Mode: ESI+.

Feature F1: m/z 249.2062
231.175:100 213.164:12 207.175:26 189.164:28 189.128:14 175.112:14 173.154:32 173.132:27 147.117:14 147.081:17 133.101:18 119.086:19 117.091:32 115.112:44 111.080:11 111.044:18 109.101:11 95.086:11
C13H29O4+; most likely C13H28O4 as [M+H]+. No structure assigned. It comes off at 8.4 min.

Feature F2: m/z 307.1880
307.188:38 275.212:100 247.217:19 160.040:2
Best ion formula, uncertain: C16H28NaO4+. It comes off at 8.1 min.

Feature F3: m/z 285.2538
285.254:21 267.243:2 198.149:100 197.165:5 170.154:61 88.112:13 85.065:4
Tentatively N,N'-dipentylhexanediamide, CCCCCNC(=O)CCCCC(=O)NCCCCC (C16H32N2O2, [M+H]+). It comes off at 8.3 min.
Peak assignments: 285.254 = precursor; 198.149 = C11H20NO2+ loss of C5H13N; 197.165 = C11H21N2O+ loss of C5H12O; 170.154 = C10H20NO+; 88.112 = C5H14N+; 85.065 = C5H9O+
Possible structures for C16H32N2O2 [M+H]+ (probability): N,N'-dipentylhexanediamide, CCCCCNC(=O)CCCCC(=O)NCCCCC, p=0.59; N,N'-bis(3-methylbutyl)hexanediamide, CC(C)CCNC(=O)CCCCC(=O)NCCC(C)C, p=0.06; not listed, p=0.35

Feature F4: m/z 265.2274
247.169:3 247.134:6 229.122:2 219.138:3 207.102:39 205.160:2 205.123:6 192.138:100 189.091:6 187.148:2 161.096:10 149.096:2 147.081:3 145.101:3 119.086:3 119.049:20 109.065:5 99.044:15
Best ion formula, uncertain: C16H29N2O+. The call may need more than this one scan. It comes off at 8.0 min.
Peak assignments: 192.138 = C12H18NO+ loss of C4H11N; 119.049 = C8H7O+; 109.065 = C7H9O+

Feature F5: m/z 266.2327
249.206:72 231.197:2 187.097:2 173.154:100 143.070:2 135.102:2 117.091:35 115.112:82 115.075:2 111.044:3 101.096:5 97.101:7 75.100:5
Likely Tri(propylene glycol) butyl ether, CCCCOCC(C)OCC(C)OCC(C)O (C13H28O4, [M+NH4]+). It comes off at 8.3 min.
Peak assignments: 249.206 = C13H29O4+ loss of NH3; 173.154 = C10H21O2+ loss of C3H11NO2; 117.091 = C6H13O2+; 115.112 = C7H15O+; 101.096 = C6H13O+; 97.101 = C7H13+
Possible structures for C13H28O4 [M+NH4]+ (probability): Tri(propylene glycol) butyl ether, CCCCOCC(C)OCC(C)OCC(C)O, p=0.71; 3-[3-(3-butoxypropoxy)propoxy]propan-1-ol, CCCCOCCCOCCCOCCCO, p=0.08; not listed, p=0.21

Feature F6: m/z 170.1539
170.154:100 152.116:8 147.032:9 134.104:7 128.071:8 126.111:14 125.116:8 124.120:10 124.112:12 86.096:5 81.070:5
Best ion formula, uncertain: C10H20NO+. It comes off at 8.2 min.

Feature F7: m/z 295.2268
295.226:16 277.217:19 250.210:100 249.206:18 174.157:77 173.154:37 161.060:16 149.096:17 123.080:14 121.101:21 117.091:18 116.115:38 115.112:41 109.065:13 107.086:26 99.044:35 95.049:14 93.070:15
Composition C18H31O3+; not identified further. It comes off at 8.2 min.
Peak assignments: 295.226 = precursor; 277.217 = C18H29O2+ loss of H2O; 173.154 = C10H21O2+; 149.096 = C10H13O+; 123.080 = C8H11O+; 121.101 = C9H13+; 117.091 = C6H13O2+; 115.112 = C7H15O+; 109.065 = C7H9O+; 107.086 = C8H11+; 99.044 = C5H7O2+; 95.049 = C6H7O+; 93.070 = C7H9+

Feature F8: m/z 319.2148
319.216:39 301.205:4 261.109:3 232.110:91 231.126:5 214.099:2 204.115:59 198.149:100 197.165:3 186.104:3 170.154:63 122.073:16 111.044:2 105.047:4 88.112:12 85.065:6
Low-mass fragments fit 170.154 C10H20NO+, 88.112 C5H14N+, 85.065 C5H9O+. Ranked ion formulas (unconfirmed): C16H32ClN2O2+, score 0.11. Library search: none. It comes off at 8.2 min.

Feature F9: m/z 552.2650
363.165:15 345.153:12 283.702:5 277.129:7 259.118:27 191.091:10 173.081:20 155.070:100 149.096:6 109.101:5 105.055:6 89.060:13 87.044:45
Likely CC(O)CC(=O)OC(C)CC(=O)OC(C)CC(=O)OC(C)CC(=O)OC(C)CC(=O)OC(C)CC(=O)O (C24H38O13, [M+NH4]+). It comes off at 8.2 min.
Peak assignments: 363.165 = C16H27O9+; 277.129 = C12H21O7+; 259.118 = C12H19O6+; 191.091 = C8H15O5+; 173.081 = C8H13O4+; 155.070 = C8H11O3+; 149.096 = C10H13O+; 109.101 = C8H13+; 105.055 = C4H9O3+; 89.060 = C4H9O2+; 87.044 = C4H7O2+
Possible structures for C24H38O13 [M+NH4]+ (probability): CC(O)CC(=O)OC(C)CC(=O)OC(C)CC(=O)OC(C)CC(=O)OC(C)CC(=O)OC(C)CC(=O)O, p=0.76; not listed, p=0.24

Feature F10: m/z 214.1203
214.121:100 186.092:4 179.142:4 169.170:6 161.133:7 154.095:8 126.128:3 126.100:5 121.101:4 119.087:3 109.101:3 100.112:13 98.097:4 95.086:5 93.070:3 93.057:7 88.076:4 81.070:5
Best ion formula, uncertain: C12H17NNaO+. This scan alone may not settle the call. It comes off at 8.0 min.
Peak assignments: 214.121 = precursor; 161.133 = C12H17+ loss of NNaO; 126.128 = C8H16N+ loss of C4HNaO; 121.101 = C9H13+ loss of C3H4NNaO; 109.101 = C8H13+; 100.112 = C6H14N+; 98.097 = C6H12N+; 95.086 = C7H11+; 93.070 = C7H9+; 93.057 = C6H7N+•; 88.076 = C4H10NO+; 81.070 = C6H9+

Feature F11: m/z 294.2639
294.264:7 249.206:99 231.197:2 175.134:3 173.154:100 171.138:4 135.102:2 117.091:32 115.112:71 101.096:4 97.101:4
C15H36NO4+; most likely C15H32O4 as [M+NH4]+. No structure assigned. It comes off at 8.2 min.
Peak assignments: 294.264 = precursor; 249.206 = C13H29O4+ loss of C2H7N; 117.091 = C6H13O2+; 115.112 = C7H15O+; 97.101 = C7H13+
Possible structures for C15H32O4 [M+NH4]+ (probability): 1-[2-[2-(2-ethoxypropoxy)propoxy]propoxy]butane, CCCCOCC(C)OCC(C)OCC(C)OCC, p=0.11; not listed, p=0.89

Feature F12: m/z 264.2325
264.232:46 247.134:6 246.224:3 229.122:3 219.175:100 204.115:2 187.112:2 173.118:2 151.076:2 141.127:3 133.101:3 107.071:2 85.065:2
Composition C17H30NO+; not identified further. This scan alone may not settle the call. It comes off at 7.8 min.
Peak assignments: 264.232 = precursor; 219.175 = C15H23O+ loss of C2H7N

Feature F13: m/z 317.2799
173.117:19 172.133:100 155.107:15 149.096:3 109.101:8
Best ion formula, uncertain: C17H37N2O3+. Another ion of the same compound would help confirm this. It comes off at 8.1 min.
Peak assignments: 173.117 = C9H17O3+; 172.133 = C9H18NO2+; 155.107 = C9H15O2+; 109.101 = C8H13+

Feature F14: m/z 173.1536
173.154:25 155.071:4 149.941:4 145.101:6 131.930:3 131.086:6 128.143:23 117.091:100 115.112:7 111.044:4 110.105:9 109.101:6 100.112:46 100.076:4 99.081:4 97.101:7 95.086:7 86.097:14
Neutral losses: C4H8 to 117.091. Low-mass fragments fit 128.143 C8H18N+, 117.091 C6H13O2+, 115.112 C7H15O+, 100.112 C6H14N+, 97.101 C7H13+. Formula: undetermined. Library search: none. It comes off at 8.2 min.

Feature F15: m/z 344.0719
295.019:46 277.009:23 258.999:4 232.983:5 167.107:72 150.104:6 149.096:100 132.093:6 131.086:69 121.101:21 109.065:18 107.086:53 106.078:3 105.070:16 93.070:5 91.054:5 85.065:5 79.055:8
Low-mass fragments fit 131.086 C10H11+, 121.101 C9H13+, 109.065 C7H9O+, 107.086 C8H11+, 105.070 C8H9+, 79.055 C6H7+. Ranked ion formulas (unconfirmed): C15H19ClNO4S+, score 0.16. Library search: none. It comes off at 8.2 min.

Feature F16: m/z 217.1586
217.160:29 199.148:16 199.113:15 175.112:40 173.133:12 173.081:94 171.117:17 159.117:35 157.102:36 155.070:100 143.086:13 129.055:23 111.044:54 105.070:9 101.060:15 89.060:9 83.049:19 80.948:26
Composition C15H21O+; not identified further. Some main peaks are unassigned, so the spectrum may be mixed. It comes off at 8.1 min.

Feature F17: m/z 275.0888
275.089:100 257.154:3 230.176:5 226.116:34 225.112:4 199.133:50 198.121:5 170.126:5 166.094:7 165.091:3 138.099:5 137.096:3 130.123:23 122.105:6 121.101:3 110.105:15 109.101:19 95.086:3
Composition C13H16NaO5+; not identified further. Another ion of the same compound would help confirm this. It comes off at 8.0 min.

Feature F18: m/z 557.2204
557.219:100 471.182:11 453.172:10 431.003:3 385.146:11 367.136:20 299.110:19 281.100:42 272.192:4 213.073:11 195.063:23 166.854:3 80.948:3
Likely CC(O)CC(=O)OC(C)CC(=O)OC(C)CC(=O)OC(C)CC(=O)OC(C)CC(=O)OC(C)CC(=O)O (C24H38O13, [M+Na]+). Class: Carboxylic acids and derivatives. It comes off at 8.2 min.
Peak assignments: 557.219 = precursor; 385.146 = C16H26NaO9+; 367.136 = C16H24NaO8+; 299.110 = C12H20NaO7+; 281.100 = C12H18NaO6+; 213.073 = C8H14NaO5+; 195.063 = C8H12NaO4+
Possible structures for C24H38O13 [M+Na]+ (probability): CC(O)CC(=O)OC(C)CC(=O)OC(C)CC(=O)OC(C)CC(=O)OC(C)CC(=O)OC(C)CC(=O)O, p=0.79; not listed, p=0.21

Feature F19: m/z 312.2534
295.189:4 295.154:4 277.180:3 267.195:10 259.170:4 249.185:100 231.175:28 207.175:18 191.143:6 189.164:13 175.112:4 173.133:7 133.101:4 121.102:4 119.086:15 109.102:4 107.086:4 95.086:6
C18H34NO3+; most likely C18H30O3 as [M+NH4]+. No structure assigned. It comes off at 8.3 min.
Peak assignments: 267.195 = C16H27O3+ loss of C2H7N; 249.185 = C16H25O2+ loss of C2H9NO; 231.175 = C16H23O+ loss of C2H11NO2; 207.175 = C14H23O+; 133.101 = C10H13+; 119.086 = C9H11+; 95.086 = C7H11+

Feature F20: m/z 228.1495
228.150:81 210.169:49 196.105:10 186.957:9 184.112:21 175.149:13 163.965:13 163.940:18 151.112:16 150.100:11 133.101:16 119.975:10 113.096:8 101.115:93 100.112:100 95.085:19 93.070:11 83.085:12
Best ion formula, uncertain: C14H18N3+. This scan alone may not settle the call. It comes off at 8.0 min.

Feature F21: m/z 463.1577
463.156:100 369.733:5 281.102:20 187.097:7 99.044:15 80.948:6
C21H28NaO10+; most likely C21H28O10 as [M+Na]+. No structure assigned. Another ion of the same compound would help confirm this. It comes off at 8.2 min.
Peak assignments: 463.156 = precursor; 281.102 = C14H17O6+; 187.097 = C9H15O4+; 99.044 = C5H7O2+

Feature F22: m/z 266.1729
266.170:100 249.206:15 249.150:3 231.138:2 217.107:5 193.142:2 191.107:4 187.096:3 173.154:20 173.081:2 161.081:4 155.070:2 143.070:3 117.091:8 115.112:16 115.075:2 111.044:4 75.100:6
Low-mass fragments fit 173.154 C10H21O2+, 161.081 C7H13O4+, 143.070 C7H11O3+, 117.091 C6H13O2+, 115.112 C7H15O+, 115.075 C6H11O2+. Formula: undetermined. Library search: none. It comes off at 8.4 min.

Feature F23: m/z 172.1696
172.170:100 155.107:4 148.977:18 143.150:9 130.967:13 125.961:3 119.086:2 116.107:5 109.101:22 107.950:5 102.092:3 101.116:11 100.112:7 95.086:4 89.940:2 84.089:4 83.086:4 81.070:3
C10H22NO+; most likely C10H21NO as [M+H]+. No structure assigned. It comes off at 8.3 min.

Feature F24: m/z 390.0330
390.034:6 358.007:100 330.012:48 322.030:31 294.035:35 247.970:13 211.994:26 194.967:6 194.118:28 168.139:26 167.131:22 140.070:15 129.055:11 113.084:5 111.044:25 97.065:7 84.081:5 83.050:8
Neutral losses: CH4O to 358.007, C2H4O2 to 330.012. Low-mass fragments fit 168.139 C10H18NO+, 140.070 C7H10NO2+, 129.055 C6H9O3+, 111.044 C6H7O2+, 97.065 C6H9O+, 84.081 C5H10N+, 83.050 C5H7O+. Ranked ion formulas (unconfirmed): C16H18Cl2NO4S+, score 0.27. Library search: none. It comes off at 8.3 min.

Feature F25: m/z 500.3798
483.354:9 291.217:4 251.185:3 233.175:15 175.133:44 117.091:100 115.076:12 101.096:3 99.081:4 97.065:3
Likely PPG (8), CC(O)COC(C)COC(C)COC(C)COC(C)COC(C)COC(C)COC(C)CO (C24H50O9, [M+NH4]+). It comes off at 7.8 min.
Peak assignments: 483.354 = C24H51O9+ loss of NH3; 233.175 = C12H25O4+; 175.133 = C9H19O3+; 117.091 = C6H13O2+; 115.076 = C6H11O2+
Possible structures for C24H50O9 [M+NH4]+ (probability): PPG (8), CC(O)COC(C)COC(C)COC(C)COC(C)COC(C)COC(C)COC(C)CO, p=0.77; OCCCOCCCOCCCOCCCOCCCOCCCOCCCOCCCO, p=0.05; CC(O)COC(C)COC(C)COC(C)COCC(C)OCC(C)OCC(C)OCC(C)O, p=0.04; not listed, p=0.14

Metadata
Source given for the study: environmental samples
Instrument: Q Exactive
Setting: coral reef
Material: reef water dissolved organic matter
Title: Moorea2021 Diel PearlJam Recharge
Repository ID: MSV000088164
